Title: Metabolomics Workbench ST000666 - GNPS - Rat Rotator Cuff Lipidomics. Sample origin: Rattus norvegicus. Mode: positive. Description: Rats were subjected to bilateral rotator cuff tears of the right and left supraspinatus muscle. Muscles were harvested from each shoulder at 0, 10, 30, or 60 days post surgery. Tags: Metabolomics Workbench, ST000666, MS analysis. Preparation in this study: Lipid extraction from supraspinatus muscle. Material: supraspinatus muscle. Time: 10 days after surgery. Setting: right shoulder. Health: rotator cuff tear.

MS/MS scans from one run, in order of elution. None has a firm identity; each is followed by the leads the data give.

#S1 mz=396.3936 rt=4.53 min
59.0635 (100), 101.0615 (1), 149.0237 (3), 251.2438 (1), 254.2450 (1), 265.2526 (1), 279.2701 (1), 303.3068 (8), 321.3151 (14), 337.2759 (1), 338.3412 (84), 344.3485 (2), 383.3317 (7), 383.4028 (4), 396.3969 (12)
Best ion formula, uncertain: C24H50N3O+. Another ion of the same compound would help confirm this.

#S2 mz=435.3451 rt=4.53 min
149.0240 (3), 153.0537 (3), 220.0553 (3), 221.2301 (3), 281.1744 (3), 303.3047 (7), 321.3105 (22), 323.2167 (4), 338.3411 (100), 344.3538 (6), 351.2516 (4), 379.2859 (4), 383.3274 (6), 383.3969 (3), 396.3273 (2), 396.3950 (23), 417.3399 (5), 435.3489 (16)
Best ion formula, uncertain: C27H47O4+. A better scan would help confirm this. Some main peaks are unassigned, so the spectrum may be mixed.

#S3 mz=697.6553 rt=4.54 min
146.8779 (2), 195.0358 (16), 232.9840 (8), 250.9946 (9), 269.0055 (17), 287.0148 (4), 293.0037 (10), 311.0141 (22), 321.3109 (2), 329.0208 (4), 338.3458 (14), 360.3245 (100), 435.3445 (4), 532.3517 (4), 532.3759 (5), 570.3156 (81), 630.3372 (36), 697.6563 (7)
Composition C44H86N2NaO2+; not identified further. Another ion of the same compound would help confirm this. Some main peaks are unassigned, so the spectrum may be mixed.

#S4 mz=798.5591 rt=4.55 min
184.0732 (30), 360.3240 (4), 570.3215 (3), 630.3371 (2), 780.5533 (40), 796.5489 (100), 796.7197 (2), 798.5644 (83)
Best ion formula, uncertain: C44H81NO9P+. A better scan would help confirm this.

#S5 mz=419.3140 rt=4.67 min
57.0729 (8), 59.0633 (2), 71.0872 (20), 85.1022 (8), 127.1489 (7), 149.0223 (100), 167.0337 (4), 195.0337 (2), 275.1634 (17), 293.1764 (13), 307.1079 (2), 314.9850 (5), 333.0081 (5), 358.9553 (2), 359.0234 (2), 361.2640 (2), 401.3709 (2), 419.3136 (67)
Composition C26H43O4+; not identified further. A better scan would help confirm this.

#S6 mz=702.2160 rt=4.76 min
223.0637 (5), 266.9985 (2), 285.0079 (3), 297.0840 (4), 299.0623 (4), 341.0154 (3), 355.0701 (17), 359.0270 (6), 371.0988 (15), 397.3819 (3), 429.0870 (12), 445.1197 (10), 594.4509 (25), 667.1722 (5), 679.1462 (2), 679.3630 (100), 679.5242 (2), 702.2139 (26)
Likely siloxane background ion. A better scan would help confirm this.

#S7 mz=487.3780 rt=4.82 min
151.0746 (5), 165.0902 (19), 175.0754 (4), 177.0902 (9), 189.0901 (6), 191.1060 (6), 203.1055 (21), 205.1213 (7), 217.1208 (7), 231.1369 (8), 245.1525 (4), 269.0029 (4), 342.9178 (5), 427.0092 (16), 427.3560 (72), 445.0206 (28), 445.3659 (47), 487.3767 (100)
Best ion formula, uncertain: C31H51O4+.
Assigned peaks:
487.3767: precursor
445.3659: C29H49O3+
427.3560: C29H47O2+
245.1525: C16H21O2+
231.1369: C15H19O2+
205.1213: C13H17O2+
191.1060: C12H15O2+
189.0901: C12H13O2+
177.0902: C11H13O2+
175.0754: C11H11O2+
165.0902: C10H13O2+
151.0746: C9H11O2+

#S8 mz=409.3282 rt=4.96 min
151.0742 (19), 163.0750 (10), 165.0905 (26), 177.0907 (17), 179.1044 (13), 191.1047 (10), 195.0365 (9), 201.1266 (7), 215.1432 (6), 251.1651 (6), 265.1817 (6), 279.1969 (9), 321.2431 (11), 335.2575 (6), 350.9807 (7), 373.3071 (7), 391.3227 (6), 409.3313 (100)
Precursor loses 2 H2O to 373.3071. Formula: undetermined. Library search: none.

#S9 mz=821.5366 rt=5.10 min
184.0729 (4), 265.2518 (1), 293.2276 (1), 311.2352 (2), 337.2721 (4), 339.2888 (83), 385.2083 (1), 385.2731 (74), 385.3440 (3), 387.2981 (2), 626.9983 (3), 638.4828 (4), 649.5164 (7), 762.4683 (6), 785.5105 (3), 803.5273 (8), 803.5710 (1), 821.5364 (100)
Best ion formula, uncertain: C46H78O10P+.
Assigned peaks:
821.5364: precursor
803.5273: C46H76O9P+
339.2888: C21H39O3+
337.2721: C21H37O3+

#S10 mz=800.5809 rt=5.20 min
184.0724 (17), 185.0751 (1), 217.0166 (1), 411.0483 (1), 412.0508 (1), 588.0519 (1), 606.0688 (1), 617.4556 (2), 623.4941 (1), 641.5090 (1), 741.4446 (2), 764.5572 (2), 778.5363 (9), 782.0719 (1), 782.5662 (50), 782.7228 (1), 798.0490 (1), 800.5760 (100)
A weak lead: PC 36:3;O, C44H82NO9P, [M+H]+.
Assigned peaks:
800.5760: precursor
782.5662: C44H81NO8P+
184.0724: C5H15NO4P+

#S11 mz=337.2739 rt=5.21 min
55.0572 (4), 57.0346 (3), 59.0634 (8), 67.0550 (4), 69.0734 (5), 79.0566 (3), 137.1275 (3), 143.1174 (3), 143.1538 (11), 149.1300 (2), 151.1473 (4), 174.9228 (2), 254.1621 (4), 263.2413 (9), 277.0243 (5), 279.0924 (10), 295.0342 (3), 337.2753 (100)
Best ion formula, uncertain: C21H37O3+.

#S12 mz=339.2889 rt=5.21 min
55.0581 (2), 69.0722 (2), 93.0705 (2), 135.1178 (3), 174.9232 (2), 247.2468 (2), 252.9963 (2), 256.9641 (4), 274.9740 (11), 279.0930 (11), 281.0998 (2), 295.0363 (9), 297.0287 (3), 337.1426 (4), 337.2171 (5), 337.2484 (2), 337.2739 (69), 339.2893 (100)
Best ion formula, uncertain: C21H39O3+.

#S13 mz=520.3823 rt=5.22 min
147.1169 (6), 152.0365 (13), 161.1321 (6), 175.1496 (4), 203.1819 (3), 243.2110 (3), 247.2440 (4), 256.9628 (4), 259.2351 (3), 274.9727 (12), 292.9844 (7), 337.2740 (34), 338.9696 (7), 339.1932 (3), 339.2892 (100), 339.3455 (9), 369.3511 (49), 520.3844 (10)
By mass alone: 161.1321 C12H17+, 147.1169 C11H15+. Formula: undetermined. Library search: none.

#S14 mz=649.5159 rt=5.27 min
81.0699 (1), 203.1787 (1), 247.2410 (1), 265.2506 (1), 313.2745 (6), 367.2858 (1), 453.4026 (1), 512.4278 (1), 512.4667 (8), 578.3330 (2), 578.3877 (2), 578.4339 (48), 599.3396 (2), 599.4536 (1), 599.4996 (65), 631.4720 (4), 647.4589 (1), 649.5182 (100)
Best ion formula, uncertain: C43H69O4+. A better scan would help confirm this.

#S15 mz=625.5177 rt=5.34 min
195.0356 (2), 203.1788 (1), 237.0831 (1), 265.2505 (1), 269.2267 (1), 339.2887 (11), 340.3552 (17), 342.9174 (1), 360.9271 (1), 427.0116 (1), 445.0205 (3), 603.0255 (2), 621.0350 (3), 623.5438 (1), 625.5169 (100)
Best ion formula, uncertain: C41H69O4+. A better scan would help confirm this.

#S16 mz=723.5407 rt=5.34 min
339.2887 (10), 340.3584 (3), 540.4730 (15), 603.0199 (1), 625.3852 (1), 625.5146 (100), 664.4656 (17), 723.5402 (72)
Composition C39H77N2NaO6P+; not identified further.

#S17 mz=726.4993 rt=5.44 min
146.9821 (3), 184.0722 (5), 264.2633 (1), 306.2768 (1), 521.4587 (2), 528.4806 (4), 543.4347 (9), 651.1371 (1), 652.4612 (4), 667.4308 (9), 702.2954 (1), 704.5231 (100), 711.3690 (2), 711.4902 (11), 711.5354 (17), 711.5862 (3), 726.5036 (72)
Best ion formula, uncertain: C38H74NNaO8P+. Some main peaks are unassigned, so the spectrum may be mixed.

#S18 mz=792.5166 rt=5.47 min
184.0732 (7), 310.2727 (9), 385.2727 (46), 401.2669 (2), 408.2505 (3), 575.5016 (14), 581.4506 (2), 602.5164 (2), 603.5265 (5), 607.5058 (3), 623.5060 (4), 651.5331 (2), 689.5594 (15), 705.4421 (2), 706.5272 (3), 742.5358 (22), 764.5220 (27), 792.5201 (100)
A weak lead: PS O-38:7, C44H74NO9P, [M+H]+.
Assigned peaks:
792.5201: precursor
764.5220: C43H75NO8P+
689.5594: C42H75NO6+•
651.5331: C43H71O4+
623.5060: C41H67O4+
575.5016: C37H67O4+
408.2505: C19H39NO6P+
310.2727: C19H36NO2+
184.0732: C5H15NO4P+

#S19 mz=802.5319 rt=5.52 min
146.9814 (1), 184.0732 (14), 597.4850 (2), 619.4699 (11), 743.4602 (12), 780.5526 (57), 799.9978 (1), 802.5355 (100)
Best ion formula, uncertain: C44H78NNaO8P+.

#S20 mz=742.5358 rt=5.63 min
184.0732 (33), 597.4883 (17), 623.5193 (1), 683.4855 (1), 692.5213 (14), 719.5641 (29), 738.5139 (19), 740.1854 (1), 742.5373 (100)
Best ion formula, uncertain: C41H77NO8P+. A better scan would help confirm this.
Assigned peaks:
742.5373: precursor
692.5213: C37H75NO8P+
184.0732: C5H15NO4P+

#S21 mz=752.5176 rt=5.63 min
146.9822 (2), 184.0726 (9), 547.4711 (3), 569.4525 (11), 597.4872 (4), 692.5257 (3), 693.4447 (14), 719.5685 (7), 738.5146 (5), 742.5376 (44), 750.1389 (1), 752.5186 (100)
Best ion formula, uncertain: C42H75NO8P+. A better scan would help confirm this.

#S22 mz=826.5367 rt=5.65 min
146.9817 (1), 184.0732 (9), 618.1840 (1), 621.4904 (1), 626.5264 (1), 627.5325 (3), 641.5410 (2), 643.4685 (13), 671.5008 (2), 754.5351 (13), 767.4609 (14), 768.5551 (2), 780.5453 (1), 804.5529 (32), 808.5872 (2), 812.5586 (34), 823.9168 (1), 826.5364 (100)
Best ion formula, uncertain: C46H78NNaO8P+. A better scan would help confirm this.

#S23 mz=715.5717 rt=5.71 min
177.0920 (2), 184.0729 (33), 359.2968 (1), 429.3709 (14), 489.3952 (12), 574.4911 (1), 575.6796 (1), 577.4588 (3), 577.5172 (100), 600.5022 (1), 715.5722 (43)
Best ion formula, uncertain: C40H80N2O6P+.

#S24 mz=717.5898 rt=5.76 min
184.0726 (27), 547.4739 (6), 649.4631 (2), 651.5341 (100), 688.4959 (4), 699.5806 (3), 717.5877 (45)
A weak lead: SM 35:1;O2, C40H81N2O6P, [M+H]+.
Assigned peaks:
717.5877: precursor
651.5341: C39H74NO4P+•
184.0726: C5H15NO4P+

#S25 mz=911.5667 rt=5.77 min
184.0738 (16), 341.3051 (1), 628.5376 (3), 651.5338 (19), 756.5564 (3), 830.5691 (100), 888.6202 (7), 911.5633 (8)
Best ion formula, uncertain: C49H84O13P+. A better scan would help confirm this.
